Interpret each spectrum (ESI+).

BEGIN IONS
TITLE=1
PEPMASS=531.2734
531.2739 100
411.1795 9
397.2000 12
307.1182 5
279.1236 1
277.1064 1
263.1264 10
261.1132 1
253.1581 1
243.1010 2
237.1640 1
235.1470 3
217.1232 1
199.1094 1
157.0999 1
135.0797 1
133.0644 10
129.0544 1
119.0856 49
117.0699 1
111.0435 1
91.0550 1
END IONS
Tentative composition C33H39O6+. Another ion of the same compound would help confirm this. Confidence 0.67. Eluted at 2.8 min.
Peaks:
119.0856 C9H11+
133.0644 C9H9O+
235.1470 C18H19+
243.1010 C15H15O3+
263.1264 C15H19O4+
307.1182 C16H19O6+
397.2000 C24H29O5+
411.1795 C24H27O6+
531.2739 precursor

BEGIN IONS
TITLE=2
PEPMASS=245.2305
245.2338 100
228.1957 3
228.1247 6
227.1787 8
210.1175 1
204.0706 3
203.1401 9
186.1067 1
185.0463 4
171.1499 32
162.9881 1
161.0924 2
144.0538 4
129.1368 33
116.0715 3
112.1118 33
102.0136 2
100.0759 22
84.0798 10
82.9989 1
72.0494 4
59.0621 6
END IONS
Ion C12H29N4O+, likely [M+H]+ of C12H28N4O; structure open. Confidence 0.89. Eluted at 2.8 min.
Peaks:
84.0798 C5H10N+
100.0759 C5H10NO+
112.1118 C7H14N+
171.1499 C9H19N2O+ (C3H10N2 lost)
245.2338 precursor

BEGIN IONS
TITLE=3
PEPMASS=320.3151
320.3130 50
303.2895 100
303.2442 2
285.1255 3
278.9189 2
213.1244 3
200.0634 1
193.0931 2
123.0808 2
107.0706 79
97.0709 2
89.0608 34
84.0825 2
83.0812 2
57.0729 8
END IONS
Precursor loses NH3 to 303.2895. Low-mass fragments fit 107.0706 C4H11O3+. Eluted at 2.8 min.

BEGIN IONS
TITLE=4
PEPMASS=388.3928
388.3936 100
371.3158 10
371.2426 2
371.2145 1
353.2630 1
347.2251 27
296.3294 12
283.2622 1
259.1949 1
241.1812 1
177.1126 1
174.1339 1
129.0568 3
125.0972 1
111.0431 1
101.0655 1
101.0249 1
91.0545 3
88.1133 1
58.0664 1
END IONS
Ion formula C27H50N+; adduct and structure open. Eluted at 2.9 min.

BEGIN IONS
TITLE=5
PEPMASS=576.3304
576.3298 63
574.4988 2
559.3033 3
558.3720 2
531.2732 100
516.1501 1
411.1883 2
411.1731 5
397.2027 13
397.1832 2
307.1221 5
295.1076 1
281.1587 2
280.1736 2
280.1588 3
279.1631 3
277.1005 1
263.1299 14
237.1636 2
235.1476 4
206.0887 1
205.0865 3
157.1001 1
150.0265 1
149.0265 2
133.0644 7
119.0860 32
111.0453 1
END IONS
Precursor loses C2H7N to 531.2732. Low-mass fragments fit 119.0860 C9H11+. Eluted at 2.9 min.

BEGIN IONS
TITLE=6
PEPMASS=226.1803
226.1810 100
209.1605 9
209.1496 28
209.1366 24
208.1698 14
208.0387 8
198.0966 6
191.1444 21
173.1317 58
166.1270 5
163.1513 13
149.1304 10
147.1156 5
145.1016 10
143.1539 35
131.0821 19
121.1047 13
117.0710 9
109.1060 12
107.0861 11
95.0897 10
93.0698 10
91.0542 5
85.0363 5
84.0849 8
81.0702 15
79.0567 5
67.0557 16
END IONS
Ion formula C13H24NO2+; adduct and structure open. Eluted at 3.0 min.

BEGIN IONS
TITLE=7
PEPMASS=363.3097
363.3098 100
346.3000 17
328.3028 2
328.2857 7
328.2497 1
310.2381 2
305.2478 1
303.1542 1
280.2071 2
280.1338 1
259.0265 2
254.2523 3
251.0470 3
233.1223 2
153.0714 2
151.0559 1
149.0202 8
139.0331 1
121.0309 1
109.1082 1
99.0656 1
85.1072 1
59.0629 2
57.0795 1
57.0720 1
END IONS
Tentative composition C20H43O5+. Another ion of the same compound would help confirm this. Eluted at 3.0 min.

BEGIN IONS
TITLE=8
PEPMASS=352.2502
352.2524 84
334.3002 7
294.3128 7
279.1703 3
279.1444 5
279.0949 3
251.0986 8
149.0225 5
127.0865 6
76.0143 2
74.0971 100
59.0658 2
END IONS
Ranked ion formulas (unconfirmed): C20H34NO4+ (score 0.18, explains 39%). Low-mass fragments fit 74.0971 C4H12N+. Eluted at 3.1 min.

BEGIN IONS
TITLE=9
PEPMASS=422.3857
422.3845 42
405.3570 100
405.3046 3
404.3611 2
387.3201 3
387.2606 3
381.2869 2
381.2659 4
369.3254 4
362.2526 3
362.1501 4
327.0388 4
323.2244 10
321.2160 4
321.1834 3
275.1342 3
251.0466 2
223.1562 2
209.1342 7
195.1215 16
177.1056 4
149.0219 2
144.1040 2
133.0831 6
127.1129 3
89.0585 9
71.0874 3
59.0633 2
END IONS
No annotation. Eluted at 3.2 min.

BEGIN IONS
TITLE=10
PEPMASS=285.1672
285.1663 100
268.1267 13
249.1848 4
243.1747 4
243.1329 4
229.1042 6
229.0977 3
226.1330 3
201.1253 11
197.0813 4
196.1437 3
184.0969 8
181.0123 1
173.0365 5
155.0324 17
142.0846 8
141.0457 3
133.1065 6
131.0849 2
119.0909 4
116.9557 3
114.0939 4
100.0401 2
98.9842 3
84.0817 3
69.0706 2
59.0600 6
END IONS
Precursor loses C4H8 to 229.1042. Low-mass fragments fit 131.0849 C10H11+, 84.0817 C5H10N+, 69.0706 C5H9+, 59.0600 C2H7N2+. Eluted at 3.2 min.

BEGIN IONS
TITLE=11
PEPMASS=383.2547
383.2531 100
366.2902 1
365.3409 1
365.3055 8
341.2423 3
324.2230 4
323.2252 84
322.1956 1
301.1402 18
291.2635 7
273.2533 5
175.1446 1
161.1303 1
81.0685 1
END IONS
Ion formula C20H40KO4+; adduct and structure open. Another ion of the same compound would help confirm this. Eluted at 3.2 min.

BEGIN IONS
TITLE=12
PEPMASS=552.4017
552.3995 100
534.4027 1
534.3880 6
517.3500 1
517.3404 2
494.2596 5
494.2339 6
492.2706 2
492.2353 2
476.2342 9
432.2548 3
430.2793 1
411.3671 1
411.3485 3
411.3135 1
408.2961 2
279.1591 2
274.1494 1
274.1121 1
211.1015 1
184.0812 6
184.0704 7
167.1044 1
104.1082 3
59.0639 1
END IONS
Tentative composition C28H59NO7P+. Eluted at 3.3 min.

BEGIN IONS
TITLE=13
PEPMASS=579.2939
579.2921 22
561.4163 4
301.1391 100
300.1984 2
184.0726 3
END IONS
Tentative composition C32H44NaO8+. This scan alone may not settle the call. Eluted at 3.4 min.

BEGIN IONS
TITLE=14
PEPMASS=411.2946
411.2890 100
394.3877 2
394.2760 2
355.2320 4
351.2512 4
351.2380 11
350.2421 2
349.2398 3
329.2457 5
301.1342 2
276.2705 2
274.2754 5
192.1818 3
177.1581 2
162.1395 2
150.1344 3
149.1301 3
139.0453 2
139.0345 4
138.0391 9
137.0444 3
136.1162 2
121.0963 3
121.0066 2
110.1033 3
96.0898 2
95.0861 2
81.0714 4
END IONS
Precursor loses C4H8 to 355.2320. Low-mass fragments fit 121.0963 C4H13N2O2+, 95.0861 C7H11+. Eluted at 3.4 min.

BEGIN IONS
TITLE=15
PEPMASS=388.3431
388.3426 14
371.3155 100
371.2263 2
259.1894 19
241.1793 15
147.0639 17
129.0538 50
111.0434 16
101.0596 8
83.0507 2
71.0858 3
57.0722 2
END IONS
[M+NH4]+ of C22H42O4, probably Di(2-ethylhexyl) adipate, CCCCC(CC)COC(=O)CCCCC(=O)OCC(CC)CCCC. Likely class: Fatty Acyls. Confidence 0.85. Eluted at 3.5 min.
Peaks:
101.0596 C5H9O2+
111.0434 C6H7O2+
129.0538 C6H9O3+
259.1894 C14H27O4+ (piece *OC(=O)CCCCC(=O)OCC(CC)CCCC)
371.3155 C22H43O4+ (NH3 lost)
388.3426 precursor
Candidates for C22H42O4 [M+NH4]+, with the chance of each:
Di(2-ethylhexyl) adipate, CCCCC(CC)COC(=O)CCCCC(=O)OCC(CC)CCCC, p=0.85
Dioctyl adipate, CCCCCCCCOC(=O)CCCCC(=O)OCCCCCCCC, p=0.07
other, p=0.08

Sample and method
Organism or sample type: Homo sapiens
Sample: dose: 200 µM oleate for 24 h; genotype: PNPLA3 knockdown (shRNA); material: HuH-7_Lok liver cell line cells; strain: HuH-7_Lok; treatment: BSA-oleate; medium: delipidated serum DMEM
Project: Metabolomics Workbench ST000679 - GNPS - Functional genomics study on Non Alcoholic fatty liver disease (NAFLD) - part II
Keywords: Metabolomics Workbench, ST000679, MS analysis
